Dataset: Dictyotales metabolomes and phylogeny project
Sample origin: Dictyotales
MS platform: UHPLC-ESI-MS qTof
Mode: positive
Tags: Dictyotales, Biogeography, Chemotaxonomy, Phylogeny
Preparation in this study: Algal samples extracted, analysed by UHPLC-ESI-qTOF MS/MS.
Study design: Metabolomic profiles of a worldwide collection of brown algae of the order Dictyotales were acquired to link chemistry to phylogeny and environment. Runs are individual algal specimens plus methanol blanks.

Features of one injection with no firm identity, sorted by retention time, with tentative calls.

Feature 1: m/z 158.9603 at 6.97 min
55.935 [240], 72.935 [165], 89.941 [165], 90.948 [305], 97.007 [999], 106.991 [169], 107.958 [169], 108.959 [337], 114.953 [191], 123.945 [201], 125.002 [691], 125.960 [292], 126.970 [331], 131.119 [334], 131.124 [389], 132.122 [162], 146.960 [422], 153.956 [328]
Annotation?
Reads as inorganic or metal-containing ion. This scan alone may not settle the call. Estimated probability 0.78.

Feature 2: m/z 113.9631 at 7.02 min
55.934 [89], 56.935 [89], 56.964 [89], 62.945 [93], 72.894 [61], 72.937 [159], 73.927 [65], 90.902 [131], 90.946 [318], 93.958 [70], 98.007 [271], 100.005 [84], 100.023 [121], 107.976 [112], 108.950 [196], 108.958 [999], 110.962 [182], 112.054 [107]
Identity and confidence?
Reads as inorganic or metal-containing ion. This scan alone may not settle the call. Estimated probability 0.74.

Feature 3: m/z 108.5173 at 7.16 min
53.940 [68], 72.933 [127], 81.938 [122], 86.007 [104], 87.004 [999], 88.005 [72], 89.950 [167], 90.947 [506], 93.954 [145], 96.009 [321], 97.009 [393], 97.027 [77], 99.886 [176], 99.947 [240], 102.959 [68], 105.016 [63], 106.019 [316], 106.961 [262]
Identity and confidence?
No confident formula. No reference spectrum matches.

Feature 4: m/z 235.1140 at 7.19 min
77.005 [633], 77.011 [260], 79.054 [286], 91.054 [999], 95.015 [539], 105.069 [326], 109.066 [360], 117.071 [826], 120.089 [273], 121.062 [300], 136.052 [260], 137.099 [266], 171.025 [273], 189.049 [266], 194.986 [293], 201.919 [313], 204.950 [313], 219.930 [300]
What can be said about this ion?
Fragments with one fitting formula: 117.071 C9H9+, 105.069 C8H9+, 91.054 C7H7+, 79.054 C6H7+. No confident formula. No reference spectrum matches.

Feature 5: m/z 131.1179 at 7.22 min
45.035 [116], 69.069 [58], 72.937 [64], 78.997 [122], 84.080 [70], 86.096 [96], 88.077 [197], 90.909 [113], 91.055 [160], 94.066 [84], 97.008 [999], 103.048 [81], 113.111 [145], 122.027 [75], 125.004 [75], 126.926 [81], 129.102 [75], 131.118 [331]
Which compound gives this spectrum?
Ion C6H15N2O+, likely [M+H]+ of C6H14N2O; structure open. Some main peaks are unassigned, so the spectrum may be mixed.

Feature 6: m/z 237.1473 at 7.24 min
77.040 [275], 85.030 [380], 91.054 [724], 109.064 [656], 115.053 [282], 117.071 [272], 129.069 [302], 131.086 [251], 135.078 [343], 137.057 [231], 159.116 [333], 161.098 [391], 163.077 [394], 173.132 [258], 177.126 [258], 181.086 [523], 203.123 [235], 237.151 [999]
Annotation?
Mass differences fit C4H8 to 181.086, C2H4O2 to 177.126, CH2O2 + H2O to 173.132. Tentative formulas, best first: C14H21O3+ 0.86. Under C14H21O3+: main product ions: 181.086 C10H13O3+, 177.126 C12H17O+, 173.132 C13H17+, 159.116 C12H15+, 131.086 C10H11+, 129.069 C10H9+, 115.053 C9H7+, 109.064 C7H9O+, 91.054 C7H7+, 85.030 C4H5O2+. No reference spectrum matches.

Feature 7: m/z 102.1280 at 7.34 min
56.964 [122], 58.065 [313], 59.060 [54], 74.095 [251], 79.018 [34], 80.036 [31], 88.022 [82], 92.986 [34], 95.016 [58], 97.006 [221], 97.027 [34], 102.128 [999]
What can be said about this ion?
[M+H]+ of C6H15N; best candidate, uncertain: Triethylamine, CCN(CC)CC.

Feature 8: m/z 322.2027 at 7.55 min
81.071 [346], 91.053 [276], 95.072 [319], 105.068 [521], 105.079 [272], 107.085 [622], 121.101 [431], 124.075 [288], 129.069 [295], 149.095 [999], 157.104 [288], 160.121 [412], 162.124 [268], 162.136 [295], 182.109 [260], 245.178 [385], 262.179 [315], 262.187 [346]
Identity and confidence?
Ion formula C18H28NO4+; adduct and structure open. This scan alone may not settle the call. Estimated probability 0.90.
Assigned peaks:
- 81.071: C6H9+
- 91.053: C7H7+
- 107.085: C8H11+
- 121.101: C9H13+
- 129.069: C10H9+ (loss of C8H19NO4)
- 149.095: C10H13O+ (loss of C8H15NO3)
- 245.178: C16H23NO+•
- 262.179: C16H24NO2+ (loss of C2H4O2)

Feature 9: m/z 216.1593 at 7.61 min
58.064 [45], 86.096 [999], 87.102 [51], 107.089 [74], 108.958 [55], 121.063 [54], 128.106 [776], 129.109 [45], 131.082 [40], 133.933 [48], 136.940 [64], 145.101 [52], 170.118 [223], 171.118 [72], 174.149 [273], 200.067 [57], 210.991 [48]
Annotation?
[M+H]+ of C11H21NO3, probably Ethyl 3-(N-butylacetamido)propionate, CCCCN(CCC(=O)OCC)C(C)=O. Estimated probability 0.88.
Ranked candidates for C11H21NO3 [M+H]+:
- Ethyl 3-(N-butylacetamido)propionate, CCCCN(CCC(=O)OCC)C(C)=O 0.88
- none of these 0.12
Assigned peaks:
- 86.096: C5H12N+ (loss of C6H10O3)
- 128.106: C7H14NO+ from *CN(CCCC)C(C)=O
- 145.101: C11H13+ (loss of H9NO3)
- 170.118: C9H16NO2+ (loss of C2H6O)
- 174.149: C9H20NO2+ (loss of C2H2O)

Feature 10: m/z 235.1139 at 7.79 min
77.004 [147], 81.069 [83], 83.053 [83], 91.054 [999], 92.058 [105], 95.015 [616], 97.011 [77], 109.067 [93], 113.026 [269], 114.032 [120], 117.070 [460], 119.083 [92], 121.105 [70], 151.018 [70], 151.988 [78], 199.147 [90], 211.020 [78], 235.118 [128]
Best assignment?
Fragments with one fitting formula: 117.070 C9H9+, 91.054 C7H7+, 81.069 C6H9+. No confident formula. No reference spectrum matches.

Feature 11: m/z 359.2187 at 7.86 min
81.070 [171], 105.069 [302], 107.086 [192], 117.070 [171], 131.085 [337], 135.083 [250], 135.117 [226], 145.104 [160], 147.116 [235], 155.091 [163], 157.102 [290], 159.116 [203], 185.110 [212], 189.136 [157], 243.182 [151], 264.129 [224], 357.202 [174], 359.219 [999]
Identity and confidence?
Ion formula C22H31O4+; adduct and structure open. This scan alone may not settle the call.

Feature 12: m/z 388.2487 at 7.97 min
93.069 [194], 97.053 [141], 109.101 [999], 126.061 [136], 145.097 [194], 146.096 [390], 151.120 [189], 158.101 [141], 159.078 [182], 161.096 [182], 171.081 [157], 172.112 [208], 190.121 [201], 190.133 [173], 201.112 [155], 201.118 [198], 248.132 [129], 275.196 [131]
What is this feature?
Best ion formula, uncertain: C23H34NO4+. Estimated probability 0.73.
Ranked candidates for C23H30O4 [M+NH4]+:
- Nestoron, C=C1CC2C3CCC4=CC(=O)CCC4C3CCC2(C)C1(OC(C)=O)C(C)=O 0.26
- none of these 0.74
Assigned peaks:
- 93.069: C7H9+
- 109.101: C8H13+
- 146.096: C10H12N+
- 161.096: C11H13O+
- 171.081: C12H11O+
- 172.112: C12H14N+
- 201.112: C10H17O4+ (loss of C13H17N)

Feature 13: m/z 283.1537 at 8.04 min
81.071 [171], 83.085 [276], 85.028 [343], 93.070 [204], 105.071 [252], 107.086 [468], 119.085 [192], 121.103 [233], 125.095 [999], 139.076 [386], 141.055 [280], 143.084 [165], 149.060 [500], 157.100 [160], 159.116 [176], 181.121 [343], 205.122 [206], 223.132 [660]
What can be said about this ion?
Ion C15H23O5+, likely [M+H]+ of C15H22O5; structure open. Estimated probability 0.85.
Assigned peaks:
- 81.071: C6H9+
- 83.085: C6H11+
- 85.028: C4H5O2+ (loss of C11H18O3)
- 93.070: C7H9+ (loss of C8H14O5)
- 105.071: C8H9+ (loss of C7H14O5)
- 107.086: C8H11+ (loss of C7H12O5)
- 119.085: C9H11+ (loss of C6H12O5)
- 125.095: C8H13O+ (loss of C7H10O4)
- 139.076: C8H11O2+ (loss of C7H12O3)
- 141.055: C7H9O3+ (loss of C8H14O2)
- 143.084: C11H11+ (loss of C4H12O5)
- 149.060: C9H9O2+ (loss of C6H14O3)
- 159.116: C12H15+ (loss of C3H8O5)
- 181.121: C11H17O2+ (loss of C4H6O3)
- 205.122: C13H17O2+ (loss of C2H6O3)
- 223.132: C13H19O3+ (loss of C2H4O2)

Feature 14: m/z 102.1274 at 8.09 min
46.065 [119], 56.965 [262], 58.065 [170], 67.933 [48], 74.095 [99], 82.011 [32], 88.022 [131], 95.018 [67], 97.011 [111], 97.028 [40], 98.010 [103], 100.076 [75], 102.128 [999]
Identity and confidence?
Ion formula C6H16N+; adduct and structure open. This scan alone may not settle the call.

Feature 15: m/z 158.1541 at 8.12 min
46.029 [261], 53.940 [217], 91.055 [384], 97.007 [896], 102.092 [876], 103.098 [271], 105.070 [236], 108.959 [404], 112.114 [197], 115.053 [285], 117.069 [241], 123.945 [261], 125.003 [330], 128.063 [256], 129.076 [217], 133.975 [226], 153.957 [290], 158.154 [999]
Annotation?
Best ion formula, uncertain: C9H20NO+. Some main peaks are unassigned, so the spectrum may be mixed.

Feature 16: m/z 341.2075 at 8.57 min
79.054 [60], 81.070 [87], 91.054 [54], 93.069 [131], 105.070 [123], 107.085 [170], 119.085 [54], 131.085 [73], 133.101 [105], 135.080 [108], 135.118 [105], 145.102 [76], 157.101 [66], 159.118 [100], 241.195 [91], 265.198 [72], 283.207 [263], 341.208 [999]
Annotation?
Best ion formula, uncertain: C20H30NaO3+. Another ion of the same compound would help confirm this. Estimated probability 0.58.
Assigned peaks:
- 79.054: C6H7+
- 81.070: C6H9+
- 91.054: C7H7+
- 93.069: C7H9+
- 105.070: C8H9+
- 107.085: C8H11+
- 119.085: C9H11+
- 131.085: C10H11+
- 133.101: C10H13+
- 135.080: C9H11O+
- 135.118: C10H15+
- 145.102: C11H13+ (loss of C9H17NaO3)
- 157.101: C12H13+ (loss of C8H17NaO3)
- 159.118: C12H15+ (loss of C8H15NaO3)
- 241.195: C18H25+ (loss of C2H5NaO3)
- 283.207: C20H27O+ (loss of H3NaO2)
- 341.208: C20H30NaO3+ (precursor)

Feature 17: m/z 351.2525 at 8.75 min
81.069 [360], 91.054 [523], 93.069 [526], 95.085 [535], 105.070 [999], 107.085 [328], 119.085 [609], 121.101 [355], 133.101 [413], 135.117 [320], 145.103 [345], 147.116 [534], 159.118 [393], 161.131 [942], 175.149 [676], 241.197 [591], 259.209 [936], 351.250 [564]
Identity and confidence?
Best ion formula, uncertain: C21H35O4+. Estimated probability 0.80.
Assigned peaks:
- 81.069: C6H9+
- 91.054: C7H7+
- 93.069: C7H9+
- 95.085: C7H11+
- 105.070: C8H9+
- 107.085: C8H11+
- 119.085: C9H11+
- 121.101: C9H13+
- 133.101: C10H13+
- 135.117: C10H15+
- 147.116: C11H15+
- 159.118: C12H15+ (loss of C9H20O4)
- 161.131: C12H17+ (loss of C9H18O4)
- 175.149: C13H19+ (loss of C8H16O4)
- 241.197: C18H25+ (loss of C3H10O4)
- 351.250: C21H35O4+ (precursor)

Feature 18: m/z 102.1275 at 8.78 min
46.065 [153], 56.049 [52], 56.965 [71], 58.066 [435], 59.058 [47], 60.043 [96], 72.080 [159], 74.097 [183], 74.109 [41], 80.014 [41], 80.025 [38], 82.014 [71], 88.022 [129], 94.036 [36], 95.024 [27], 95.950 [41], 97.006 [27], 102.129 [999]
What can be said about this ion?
[M+H]+ of C6H15N; best candidate, uncertain: Triethylamine, CCN(CC)CC. Class: Organonitrogen compounds. Estimated probability 0.62.
Ranked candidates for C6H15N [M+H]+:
- Triethylamine, CCN(CC)CC 0.62
- none of these 0.38
Assigned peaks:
- 46.065: C2H8N+ (loss of C4H8)
- 58.066: C3H8N+ (loss of C3H8)
- 72.080: C4H10N+ (loss of C2H6)
- 74.097: C4H12N+ (loss of C2H4)

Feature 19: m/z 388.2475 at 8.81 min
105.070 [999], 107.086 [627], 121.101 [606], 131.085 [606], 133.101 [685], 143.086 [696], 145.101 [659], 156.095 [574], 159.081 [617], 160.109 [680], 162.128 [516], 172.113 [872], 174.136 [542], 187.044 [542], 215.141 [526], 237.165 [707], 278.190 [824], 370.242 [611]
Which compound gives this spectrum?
Best ion formula, uncertain: C23H34NO4+. Estimated probability 0.83.
Assigned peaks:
- 105.070: C8H9+
- 107.086: C8H11+
- 121.101: C9H13+
- 131.085: C10H11+
- 133.101: C10H13+
- 143.086: C11H11+
- 145.101: C11H13+
- 159.081: C11H11O+
- 162.128: C11H16N+
- 172.113: C12H14N+
- 237.165: C18H21+ (loss of C5H13NO4)
- 278.190: C20H24N+ (loss of C3H10O4)

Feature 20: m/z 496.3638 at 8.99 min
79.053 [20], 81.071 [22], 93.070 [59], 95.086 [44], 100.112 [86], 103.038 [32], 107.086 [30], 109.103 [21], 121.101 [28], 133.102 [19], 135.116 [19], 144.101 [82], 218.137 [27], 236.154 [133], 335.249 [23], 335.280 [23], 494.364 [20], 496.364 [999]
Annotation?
Best ion formula, uncertain: C28H50NO6+. This scan alone may not settle the call. Estimated probability 0.81.
Assigned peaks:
- 79.053: C6H7+
- 81.071: C6H9+
- 93.070: C7H9+
- 95.086: C7H11+
- 100.112: C6H14N+
- 103.038: C4H7O3+
- 107.086: C8H11+
- 121.101: C9H13+
- 133.102: C10H13+
- 135.116: C10H15+
- 144.101: C7H14NO2+
- 218.137: C10H20NO4+
- 236.154: C18H20+•
- 335.280: C18H39O5+ (loss of C10H11NO)
- 496.364: C28H50NO6+ (precursor)

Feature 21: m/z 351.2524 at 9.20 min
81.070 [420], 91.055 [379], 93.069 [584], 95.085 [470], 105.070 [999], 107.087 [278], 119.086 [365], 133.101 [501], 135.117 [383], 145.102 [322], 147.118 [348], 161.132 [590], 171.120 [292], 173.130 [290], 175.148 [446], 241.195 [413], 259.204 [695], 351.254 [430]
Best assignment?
A weak lead: MG 18:4, C21H34O4, [M+H]+. Estimated probability 0.67.
Assigned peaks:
- 81.070: C6H9+
- 91.055: C7H7+
- 93.069: C7H9+
- 95.085: C7H11+
- 105.070: C8H9+
- 107.087: C8H11+
- 119.086: C9H11+
- 133.101: C10H13+
- 135.117: C10H15+
- 145.102: C11H13+
- 161.132: C12H17+ (loss of C9H18O4)
- 175.148: C13H19+ (loss of C8H16O4)
- 241.195: C18H25+ (loss of C3H10O4)
- 259.204: C18H27O+ (loss of C3H8O3)
- 351.254: C21H35O4+ (precursor)

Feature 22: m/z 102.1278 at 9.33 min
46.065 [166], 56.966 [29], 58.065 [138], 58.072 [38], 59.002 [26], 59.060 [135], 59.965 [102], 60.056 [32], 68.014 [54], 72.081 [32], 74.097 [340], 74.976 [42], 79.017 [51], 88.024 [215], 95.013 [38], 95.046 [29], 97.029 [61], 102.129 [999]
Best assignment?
[M+H]+ of C6H15N; best candidate, uncertain: Triethylamine, CCN(CC)CC.

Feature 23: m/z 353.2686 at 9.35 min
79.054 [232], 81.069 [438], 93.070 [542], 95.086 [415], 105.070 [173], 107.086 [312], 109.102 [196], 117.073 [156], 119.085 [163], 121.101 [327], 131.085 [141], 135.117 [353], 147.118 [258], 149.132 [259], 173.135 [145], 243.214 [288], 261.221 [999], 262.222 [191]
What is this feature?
A weak lead: MG 18:3, C21H36O4, [M+H]+. Estimated probability 0.56.
Assigned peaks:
- 79.054: C6H7+
- 81.069: C6H9+
- 93.070: C7H9+
- 95.086: C7H11+
- 105.070: C8H9+
- 107.086: C8H11+
- 119.085: C9H11+
- 121.101: C9H13+
- 131.085: C10H11+
- 135.117: C10H15+
- 147.118: C11H15+
- 149.132: C11H17+
- 261.221: C18H29O+ (loss of C3H8O3)

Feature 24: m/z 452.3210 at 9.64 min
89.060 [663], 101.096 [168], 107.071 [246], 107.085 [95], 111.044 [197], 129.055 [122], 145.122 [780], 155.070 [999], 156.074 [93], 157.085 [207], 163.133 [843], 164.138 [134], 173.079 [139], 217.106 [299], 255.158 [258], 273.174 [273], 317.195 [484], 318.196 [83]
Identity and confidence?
[M+NH4]+ of C22H42O8; best candidate, uncertain: Bis[2-(2-butoxyethoxy)ethyl] hexandioate, CCCCOCCOCCOC(=O)CCCCC(=O)OCCOCCOCCCC. Estimated probability 0.55.
Ranked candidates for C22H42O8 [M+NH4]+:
- Bis[2-(2-butoxyethoxy)ethyl] hexandioate, CCCCOCCOCCOC(=O)CCCCC(=O)OCCOCCOCCCC 0.55
- bis[2-(2-butoxyethoxy)ethyl] 2-propylpropanedioate, CCCCOCCOCCOC(=O)C(CCC)C(=O)OCCOCCOCCCC 0.03
- none of these 0.42
Assigned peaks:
- 89.060: C4H9O2+
- 101.096: C6H13O+
- 107.071: C4H11O3+
- 107.085: C8H11+
- 111.044: C6H7O2+
- 129.055: C6H9O3+
- 145.122: C8H17O2+
- 155.070: C8H11O3+
- 163.133: C8H19O3+
- 217.106: C10H17O5+

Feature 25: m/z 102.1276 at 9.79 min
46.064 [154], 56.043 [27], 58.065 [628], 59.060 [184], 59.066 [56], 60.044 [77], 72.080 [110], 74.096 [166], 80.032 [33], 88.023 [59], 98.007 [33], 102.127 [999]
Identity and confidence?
Ion C6H16N+, likely [M+H]+ of C6H15N; structure open. Class: Organonitrogen compounds. This scan alone may not settle the call. Estimated probability 0.91.
Ranked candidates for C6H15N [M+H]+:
- Triethylamine, CCN(CC)CC 0.46
- none of these 0.54
Assigned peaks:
- 58.065: C3H8N+ (loss of C3H8)
- 72.080: C4H10N+ (loss of C2H6)
- 74.096: C4H12N+ (loss of C2H4)
- 102.127: C6H16N+ (precursor)
